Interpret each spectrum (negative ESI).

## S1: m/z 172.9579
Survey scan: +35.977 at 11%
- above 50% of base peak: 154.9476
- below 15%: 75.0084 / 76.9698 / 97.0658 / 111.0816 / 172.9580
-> Reads as inorganic or metal-containing ion. A better scan would help confirm this. RT 36.9 min.

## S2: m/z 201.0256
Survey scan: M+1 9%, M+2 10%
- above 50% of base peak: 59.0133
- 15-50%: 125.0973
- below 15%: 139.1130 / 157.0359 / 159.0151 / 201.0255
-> Ranked ion formulas (unconfirmed): C5H13O4S2-, score 0.09. RT 36.9 min.

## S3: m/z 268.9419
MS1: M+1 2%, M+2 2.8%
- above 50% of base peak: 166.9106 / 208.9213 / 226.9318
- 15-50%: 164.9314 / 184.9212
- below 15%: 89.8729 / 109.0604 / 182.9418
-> Reads as inorganic or metal-containing ion. RT 36.9 min.

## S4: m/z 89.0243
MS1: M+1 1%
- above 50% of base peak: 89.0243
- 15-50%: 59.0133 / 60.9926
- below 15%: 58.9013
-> Best ion formula, uncertain: C3H5O3-. RT 37.0 min.
Peaks: 89.0243 C3H5O3- (precursor) | 60.9926 CHO3- (loss of C2H4) | 59.0133 C2H3O2- (loss of CH2O)

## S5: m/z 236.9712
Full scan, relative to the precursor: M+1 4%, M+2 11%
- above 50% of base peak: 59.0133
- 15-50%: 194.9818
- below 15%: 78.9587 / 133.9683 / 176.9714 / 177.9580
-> Small ions: 59.0133 C2H3O2-. Ranked ion formulas (unconfirmed): C6H5O8S-, score 0.71. If right, neutral C6H6O8S, [M-H]-. RT 37.0 min.

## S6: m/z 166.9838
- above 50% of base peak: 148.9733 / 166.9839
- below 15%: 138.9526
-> Likely iron adduct ion: FeC3H11O2S-. RT 37.0 min.

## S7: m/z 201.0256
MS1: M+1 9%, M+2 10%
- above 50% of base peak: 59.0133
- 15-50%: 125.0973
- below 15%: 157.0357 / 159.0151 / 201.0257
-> Not annotated. RT 37.1 min.

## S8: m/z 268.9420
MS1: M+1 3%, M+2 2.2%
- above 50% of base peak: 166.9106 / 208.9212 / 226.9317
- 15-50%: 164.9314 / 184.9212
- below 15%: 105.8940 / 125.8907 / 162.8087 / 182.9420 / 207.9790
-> Reads as inorganic or metal-containing ion. RT 37.1 min.

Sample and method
Organism: Mus musculus
Mass spectrometer: Thermo Exactive Plus Orbitrap
Study design: Mouse bone marrow-derived macrophages were stimulated with LPS, cystine starvation, or both to study a lytic cell death driven by innate immune signaling and metabolic disruption. Polar metabolites were profiled by untargeted HILIC LC-MS in positive and negative modes.
Material: bone marrow-derived macrophages
Time: 9 h
Method: HILIC, negative mode
Treatment: LPS
Genotype: wild type
Project: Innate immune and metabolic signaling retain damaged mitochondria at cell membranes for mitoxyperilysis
